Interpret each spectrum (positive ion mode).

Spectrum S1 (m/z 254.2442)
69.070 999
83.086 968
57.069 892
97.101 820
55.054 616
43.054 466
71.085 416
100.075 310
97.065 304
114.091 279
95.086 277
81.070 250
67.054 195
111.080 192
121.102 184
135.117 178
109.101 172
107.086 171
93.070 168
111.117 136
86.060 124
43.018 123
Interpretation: Small ions: 43.054 C3H7+, 43.018 C2H3O+. No confident formula. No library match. tR 473 s.

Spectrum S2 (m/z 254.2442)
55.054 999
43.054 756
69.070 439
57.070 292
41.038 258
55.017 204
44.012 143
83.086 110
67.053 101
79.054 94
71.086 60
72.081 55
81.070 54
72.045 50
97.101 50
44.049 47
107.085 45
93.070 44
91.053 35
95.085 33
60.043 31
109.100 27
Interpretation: Small ions: 43.054 C3H7+, 41.038 C3H5+. No confident formula. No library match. tR 471 s.

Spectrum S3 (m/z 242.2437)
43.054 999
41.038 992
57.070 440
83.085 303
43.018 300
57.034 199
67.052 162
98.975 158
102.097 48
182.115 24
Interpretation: Small ions: 41.038 C3H5+. No confident formula. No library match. tR 472 s.

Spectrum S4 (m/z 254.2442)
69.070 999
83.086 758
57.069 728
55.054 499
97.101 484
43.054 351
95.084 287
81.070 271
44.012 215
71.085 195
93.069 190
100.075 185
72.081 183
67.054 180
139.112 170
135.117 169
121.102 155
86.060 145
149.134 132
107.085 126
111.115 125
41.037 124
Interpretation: Small ions: 43.054 C3H7+. No confident formula. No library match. tR 471 s.

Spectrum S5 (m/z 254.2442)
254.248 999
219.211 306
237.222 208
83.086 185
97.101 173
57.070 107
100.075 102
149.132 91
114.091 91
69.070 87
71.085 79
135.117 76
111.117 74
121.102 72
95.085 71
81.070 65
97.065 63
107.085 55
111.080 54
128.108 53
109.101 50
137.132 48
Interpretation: Fragment formulas: 237.222 C16H29O+, 219.211 C16H27+, 83.086 C6H11+. Tentatively the lipid FA 16:1 amide (C16H31NO, [M+H]+). tR 473 s.

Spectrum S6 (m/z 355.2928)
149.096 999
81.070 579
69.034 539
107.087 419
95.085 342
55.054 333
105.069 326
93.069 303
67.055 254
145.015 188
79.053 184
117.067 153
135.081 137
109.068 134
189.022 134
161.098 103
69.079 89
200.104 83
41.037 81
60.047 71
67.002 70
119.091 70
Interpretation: Small ions: 149.096 C10H13O+, 95.085 C7H11+, 81.070 C6H9+, 69.034 C4H5O+, 55.054 C4H7+. Ranked ion formulas (unconfirmed): C20H39N2O3+ (67% of fragment height). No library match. tR 472 s.

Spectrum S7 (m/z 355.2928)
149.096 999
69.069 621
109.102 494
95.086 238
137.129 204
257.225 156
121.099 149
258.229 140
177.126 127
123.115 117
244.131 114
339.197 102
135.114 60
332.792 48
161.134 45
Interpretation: Small ions: 95.086 C7H11+, 69.069 C5H9+. No confident formula. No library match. tR 472 s.

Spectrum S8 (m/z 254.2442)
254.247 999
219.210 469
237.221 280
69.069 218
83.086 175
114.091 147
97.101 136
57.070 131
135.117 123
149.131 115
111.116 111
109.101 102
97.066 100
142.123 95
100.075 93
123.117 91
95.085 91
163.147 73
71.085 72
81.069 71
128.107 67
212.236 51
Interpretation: Fragments: 237.221 C16H29O+, 219.210 C16H27+, 69.069 C5H9+. Tentatively the lipid FA 16:1 amide (C16H31NO, [M+H]+). tR 471 s.

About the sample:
Species: Penicillium atrosanguineum
Acquired on: 6545 Q-TOF LC/MS
Preparation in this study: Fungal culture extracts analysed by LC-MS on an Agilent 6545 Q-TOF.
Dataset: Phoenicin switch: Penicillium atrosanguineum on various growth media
